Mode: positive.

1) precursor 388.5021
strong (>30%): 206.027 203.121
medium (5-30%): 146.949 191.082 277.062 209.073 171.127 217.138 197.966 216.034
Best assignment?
No confident match or formula. Eluted at 13 s.

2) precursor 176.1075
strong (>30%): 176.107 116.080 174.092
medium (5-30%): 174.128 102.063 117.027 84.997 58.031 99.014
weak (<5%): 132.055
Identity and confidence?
No confident match or formula. Eluted at 14 s.

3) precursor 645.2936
strong (>30%): 645.292 [precursor] 161.038 404.249 [C31H32+•]
medium (5-30%): 601.302 [C34H41N4O6+ loss of CO2] 274.131 [C15H18N2O3+•] 572.263 [C34H38NO7+ loss of CH3N3O] 405.250 602.308 573.263 599.286 [C34H39N4O6+ loss of CH2O2]
What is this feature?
Ion C35H41N4O8+, likely [M+H]+ of C35H40N4O8; structure open. (p = 0.77). Eluted at 21 s.

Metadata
Species: Moorena bouillonii
Instrument: impact HD
Setting: Solomon Islands
Shrimp association: shrimp
Extract: dichloromethane-methanol (2:1)
Material: cyanobacterial biomass
Project: Moorena bouillonii extracts
